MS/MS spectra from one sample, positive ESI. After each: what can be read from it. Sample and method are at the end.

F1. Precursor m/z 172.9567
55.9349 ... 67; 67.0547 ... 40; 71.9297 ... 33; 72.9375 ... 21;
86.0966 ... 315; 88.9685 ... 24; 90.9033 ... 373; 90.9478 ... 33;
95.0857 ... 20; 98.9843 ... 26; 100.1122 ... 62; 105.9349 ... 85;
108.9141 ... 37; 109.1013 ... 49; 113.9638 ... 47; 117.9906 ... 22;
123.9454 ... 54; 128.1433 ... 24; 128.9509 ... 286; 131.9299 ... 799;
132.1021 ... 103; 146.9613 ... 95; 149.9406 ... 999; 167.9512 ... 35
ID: Reads as inorganic or metal-containing ion. Estimated probability 0.80. Retention 44 s.

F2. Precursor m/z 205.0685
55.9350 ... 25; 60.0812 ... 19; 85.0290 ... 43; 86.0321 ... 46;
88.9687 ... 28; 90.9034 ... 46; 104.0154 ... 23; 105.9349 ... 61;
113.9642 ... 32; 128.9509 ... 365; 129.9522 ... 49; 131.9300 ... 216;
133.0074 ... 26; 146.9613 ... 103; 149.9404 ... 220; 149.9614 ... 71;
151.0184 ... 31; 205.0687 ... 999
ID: Tentative composition C6H14NaO6+. A better scan would help confirm this. Retention 44 s.

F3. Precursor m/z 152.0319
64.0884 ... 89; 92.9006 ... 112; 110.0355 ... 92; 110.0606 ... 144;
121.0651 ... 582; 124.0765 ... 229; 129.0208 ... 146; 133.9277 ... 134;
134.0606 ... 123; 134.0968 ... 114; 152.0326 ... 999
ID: Tentative composition C5H7NNaO3+. This ion alone may not settle the call. Retention 52 s.

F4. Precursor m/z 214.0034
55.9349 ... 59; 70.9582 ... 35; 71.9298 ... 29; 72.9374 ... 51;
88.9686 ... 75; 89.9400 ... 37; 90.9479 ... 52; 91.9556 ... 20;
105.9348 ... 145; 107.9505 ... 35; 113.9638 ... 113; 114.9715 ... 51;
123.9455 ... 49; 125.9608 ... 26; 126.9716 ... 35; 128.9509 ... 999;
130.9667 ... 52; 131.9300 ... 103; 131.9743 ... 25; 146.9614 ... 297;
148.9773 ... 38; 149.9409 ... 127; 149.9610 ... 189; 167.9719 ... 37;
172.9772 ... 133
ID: Reads as inorganic or metal-containing ion. Estimated probability 0.80. Retention 55 s.

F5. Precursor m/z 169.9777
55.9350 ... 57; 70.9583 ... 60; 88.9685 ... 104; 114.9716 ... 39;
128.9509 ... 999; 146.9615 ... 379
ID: Reads as inorganic or metal-containing ion. Estimated probability 0.80. Retention 61 s.

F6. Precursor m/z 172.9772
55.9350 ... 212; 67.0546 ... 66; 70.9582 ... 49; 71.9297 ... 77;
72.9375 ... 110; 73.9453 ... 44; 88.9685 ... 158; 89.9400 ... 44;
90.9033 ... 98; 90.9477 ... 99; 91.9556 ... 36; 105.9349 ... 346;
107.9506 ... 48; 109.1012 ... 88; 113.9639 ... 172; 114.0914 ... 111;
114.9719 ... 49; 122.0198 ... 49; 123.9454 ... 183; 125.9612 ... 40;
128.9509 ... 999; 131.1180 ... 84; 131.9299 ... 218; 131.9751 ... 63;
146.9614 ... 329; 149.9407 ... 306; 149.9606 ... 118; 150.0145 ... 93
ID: Reads as inorganic or metal-containing ion. Estimated probability 0.80. Retention 64 s.

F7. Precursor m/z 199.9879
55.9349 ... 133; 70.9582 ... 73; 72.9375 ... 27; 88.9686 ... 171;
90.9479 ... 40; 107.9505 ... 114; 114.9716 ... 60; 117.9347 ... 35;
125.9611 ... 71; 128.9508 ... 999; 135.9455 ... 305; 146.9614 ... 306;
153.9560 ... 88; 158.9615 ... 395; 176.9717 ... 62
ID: Reads as inorganic or metal-containing ion. Estimated probability 0.80. Retention 66 s.

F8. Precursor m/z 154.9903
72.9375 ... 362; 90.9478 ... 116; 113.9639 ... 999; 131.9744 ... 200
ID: Reads as inorganic or metal-containing ion. Estimated probability 0.80. Retention 66 s.

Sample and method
Acquired on: Q Exactive
Study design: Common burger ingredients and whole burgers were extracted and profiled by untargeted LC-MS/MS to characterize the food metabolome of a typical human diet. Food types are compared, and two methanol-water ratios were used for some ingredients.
This injection: material: Pickles; method: reverse phase C18, positive ESI, Q Exactive; extract: methanol-water 1:1
Project: Burger ingredients common human diet
Keywords: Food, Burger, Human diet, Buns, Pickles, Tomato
